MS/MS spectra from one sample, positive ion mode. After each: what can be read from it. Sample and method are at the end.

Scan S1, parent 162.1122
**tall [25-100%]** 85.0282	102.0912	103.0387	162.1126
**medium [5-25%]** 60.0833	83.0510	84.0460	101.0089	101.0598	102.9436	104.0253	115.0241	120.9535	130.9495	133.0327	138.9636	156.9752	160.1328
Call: Composition C7H16NO3+; not identified further. This scan alone may not settle the call. Estimated probability 0.98. Retention 16 s.
Peaks:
- m/z 85.0282 C4H5O2+ (loss of C3H11NO)
- m/z 101.0598 C5H9O2+ (loss of C2H7NO)
- m/z 102.0912 C5H12NO+ (loss of C2H4O2)
- m/z 103.0387 C4H7O3+ (loss of C3H9N)
- m/z 162.1126 C7H16NO3+ precursor

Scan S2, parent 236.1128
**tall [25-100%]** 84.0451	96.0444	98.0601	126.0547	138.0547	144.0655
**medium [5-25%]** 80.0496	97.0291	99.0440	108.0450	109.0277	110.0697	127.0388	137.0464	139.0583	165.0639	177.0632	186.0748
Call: Tentatively Methyl 2-acetamido-2-deoxy-glucopyranoside, COC1OC(CO)C(O)C(O)C1NC(C)=O (C9H17NO6, [M+H]+). Likely class: Organooxygen compounds. Estimated probability 0.53. Retention 22 s.
Candidates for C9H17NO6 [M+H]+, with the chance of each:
- Methyl 2-acetamido-2-deoxy-glucopyranoside, COC1OC(CO)C(O)C(O)C1NC(C)=O 0.53
- COC1C(O)C(CO)OC(O)C1NC(C)=O 0.12
- other 0.35
Peaks:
- m/z 80.0496 C5H6N+
- m/z 84.0451 C4H6NO+
- m/z 96.0444 C5H6NO+
- m/z 97.0291 C5H5O2+
- m/z 98.0601 C5H8NO+
- m/z 99.0440 C5H7O2+
- m/z 108.0450 C6H6NO+
- m/z 109.0277 C6H5O2+
- m/z 126.0547 C6H8NO2+
- m/z 127.0388 C6H7O3+
- m/z 138.0547 C7H8NO2+ (loss of C2H10O4)
- m/z 144.0655 C6H10NO3+ (loss of C3H8O3)

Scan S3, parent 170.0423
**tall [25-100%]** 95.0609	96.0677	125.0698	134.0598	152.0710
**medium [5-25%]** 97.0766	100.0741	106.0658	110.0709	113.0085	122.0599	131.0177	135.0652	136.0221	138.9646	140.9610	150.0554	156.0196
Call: Composition C5H9NNaO4+; not identified further. Another ion of the same compound would help confirm this. Some main peaks are unassigned, so the spectrum may be mixed. Retention 17 s.

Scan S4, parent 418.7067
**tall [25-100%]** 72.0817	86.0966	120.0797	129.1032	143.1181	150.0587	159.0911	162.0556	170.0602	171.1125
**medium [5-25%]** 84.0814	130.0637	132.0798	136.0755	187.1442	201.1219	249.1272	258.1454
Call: Fragments with one fitting formula: 159.0911 C10H11N2+, 143.1181 C7H15N2O+, 132.0798 C9H10N+, 86.0966 C5H12N+, 84.0814 C5H10N+. Possible markers: 159.0911 (tryptophan immonium), 86.0966 (leucine or isoleucine immonium), 84.0814 (lysine or pipecolate immonium). Retention 173 s.

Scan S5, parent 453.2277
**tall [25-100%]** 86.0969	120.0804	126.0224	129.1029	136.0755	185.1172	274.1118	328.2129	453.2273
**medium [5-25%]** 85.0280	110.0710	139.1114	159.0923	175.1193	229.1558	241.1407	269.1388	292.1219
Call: Fragments with one fitting formula: 129.1029 C6H13N2O+, 120.0804 C8H10N+, 110.0710 C5H8N3+, 86.0969 C5H12N+, 85.0280 C4H5O2+. Possible markers: 120.0804 (phenylalanine immonium), 86.0969 (leucine or isoleucine immonium). Retention 191 s.

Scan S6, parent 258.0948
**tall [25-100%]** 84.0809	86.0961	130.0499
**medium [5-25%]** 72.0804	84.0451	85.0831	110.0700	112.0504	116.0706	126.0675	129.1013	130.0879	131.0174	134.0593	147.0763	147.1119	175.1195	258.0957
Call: [M+Na]+ of C9H17NO6; a weak lead is Methyl 2-acetamido-2-deoxy-glucopyranoside, COC1OC(CO)C(O)C(O)C1NC(C)=O or something close to it. Another ion of the same compound would help confirm this. Estimated probability 0.70. Retention 25 s.
Peaks:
- m/z 72.0804 C4H10N+
- m/z 84.0451 C4H6NO+
- m/z 84.0809 C5H10N+
- m/z 86.0961 C5H12N+
- m/z 116.0706 C5H10NO2+
- m/z 130.0499 C5H8NO3+
- m/z 134.0593 C8H8NO+
- m/z 258.0957 C9H17NNaO6+ precursor

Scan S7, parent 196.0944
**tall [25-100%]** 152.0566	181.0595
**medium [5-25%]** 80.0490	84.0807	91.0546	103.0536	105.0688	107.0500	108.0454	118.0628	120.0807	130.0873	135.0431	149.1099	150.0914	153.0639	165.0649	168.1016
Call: Best ion formula, uncertain: C8H15NNaO3+. The call may need more than this one scan. Some main peaks are unassigned, so the spectrum may be mixed. Retention 40 s.

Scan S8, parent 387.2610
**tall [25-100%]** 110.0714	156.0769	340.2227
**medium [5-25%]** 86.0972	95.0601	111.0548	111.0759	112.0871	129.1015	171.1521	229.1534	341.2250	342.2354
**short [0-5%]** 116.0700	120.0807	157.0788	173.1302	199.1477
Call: Formula candidates: C18H35N4O5+, score 0.09. Fragments with one fitting formula: 111.0548 C5H7N2O+, 95.0601 C5H7N2+, 86.0972 C5H12N+. Retention 152 s.

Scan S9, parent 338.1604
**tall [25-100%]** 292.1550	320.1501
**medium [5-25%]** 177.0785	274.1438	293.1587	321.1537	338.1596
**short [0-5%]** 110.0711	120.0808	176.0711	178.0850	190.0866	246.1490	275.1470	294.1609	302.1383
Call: Neutral losses: H2O to 320.1501, CH2O2 to 292.1550, CH2O2 + H2O to 274.1438. Retention 197 s.

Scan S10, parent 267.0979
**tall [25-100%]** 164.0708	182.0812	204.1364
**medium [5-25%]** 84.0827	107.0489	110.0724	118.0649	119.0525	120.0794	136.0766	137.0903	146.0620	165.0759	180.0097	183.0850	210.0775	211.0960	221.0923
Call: Likely formula C12H14N2O5 ([M+H]+, ion C12H15N2O5+). Estimated probability 0.76. Retention 185 s.
Peaks:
- m/z 107.0489 C7H7O+
- m/z 118.0649 C8H8N+
- m/z 164.0708 C9H10NO2+
- m/z 182.0812 C9H12NO3+ (loss of C3H3NO2)
- m/z 211.0960 C11H15O4+ (loss of CN2O)
- m/z 221.0923 C11H13N2O3+ (loss of CH2O2)

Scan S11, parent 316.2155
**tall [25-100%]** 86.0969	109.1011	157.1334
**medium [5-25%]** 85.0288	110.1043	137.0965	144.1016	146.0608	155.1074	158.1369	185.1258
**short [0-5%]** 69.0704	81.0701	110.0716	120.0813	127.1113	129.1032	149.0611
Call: Fragments with one fitting formula: 137.0965 C9H13O+, 109.1011 C8H13+, 86.0969 C5H12N+, 85.0288 C4H5O2+. Possible markers: 86.0969 (leucine or isoleucine immonium). Retention 189 s.

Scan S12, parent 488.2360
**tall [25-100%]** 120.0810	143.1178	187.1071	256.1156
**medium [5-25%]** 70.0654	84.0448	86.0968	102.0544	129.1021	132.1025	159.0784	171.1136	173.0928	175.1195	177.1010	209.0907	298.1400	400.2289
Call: Fragments with one fitting formula: 143.1178 C7H15N2O+, 132.1025 C6H14NO2+, 120.0810 C8H10N+, 102.0544 C4H8NO2+, 86.0968 C5H12N+, 84.0448 C4H6NO+, 70.0654 C4H8N+. Possible markers: 120.0810 (phenylalanine immonium), 70.0654 (proline immonium). Retention 151 s.

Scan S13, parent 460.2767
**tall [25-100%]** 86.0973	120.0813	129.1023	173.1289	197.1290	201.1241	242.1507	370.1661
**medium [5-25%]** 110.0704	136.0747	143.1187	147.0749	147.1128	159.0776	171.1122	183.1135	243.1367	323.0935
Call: Likely formula C20H37N5O7 ([M+H]+, ion C20H38N5O7+). This scan alone may not settle the call. Estimated probability 0.92. Retention 181 s.
Peaks:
- m/z 86.0973 C5H12N+
- m/z 110.0704 C5H8N3+
- m/z 120.0813 C8H10N+
- m/z 129.1023 C6H13N2O+
- m/z 136.0747 C8H10NO+
- m/z 143.1187 C7H15N2O+
- m/z 147.1128 C6H15N2O2+
- m/z 171.1122 C8H15N2O2+
- m/z 173.1289 C8H17N2O2+
- m/z 183.1135 C9H15N2O2+
- m/z 197.1290 C10H17N2O2+
- m/z 201.1241 C9H17N2O3+
- m/z 242.1507 C11H20N3O3+

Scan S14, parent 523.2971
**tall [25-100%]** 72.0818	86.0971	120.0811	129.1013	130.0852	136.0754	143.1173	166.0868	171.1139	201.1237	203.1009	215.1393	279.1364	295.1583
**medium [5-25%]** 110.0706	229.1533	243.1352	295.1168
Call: Fragments with one fitting formula: 166.0868 C9H12NO2+, 120.0811 C8H10N+, 110.0706 C5H8N3+, 86.0971 C5H12N+. Possible markers: 120.0811 (phenylalanine immonium), 110.0706 (histidine immonium), 86.0971 (leucine or isoleucine immonium). Retention 188 s.

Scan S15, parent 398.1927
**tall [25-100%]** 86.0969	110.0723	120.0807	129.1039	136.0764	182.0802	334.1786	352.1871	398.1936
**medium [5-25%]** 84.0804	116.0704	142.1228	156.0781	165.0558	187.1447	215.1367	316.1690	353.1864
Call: Neutral losses: CH2O2 to 352.1871. Fragments with one fitting formula: 142.1228 C8H16NO+, 136.0764 C8H10NO+, 120.0807 C8H10N+, 116.0704 C5H10NO2+, 86.0969 C5H12N+, 84.0804 C5H10N+. Possible markers: 136.0764 (tyrosine immonium), 120.0807 (phenylalanine immonium), 86.0969 (leucine or isoleucine immonium). Retention 171 s.

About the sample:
Source: Mus musculus
Instrument: maXis
Preparation in this study: Fecal samples extracted with methanol; C18 reversed-phase UHPLC, Bruker maXis Impact, positive polarity LC-MS/MS.
Method: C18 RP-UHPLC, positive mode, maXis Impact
Material: feces
Extract: methanol
Study: SEED Mouse Fecal
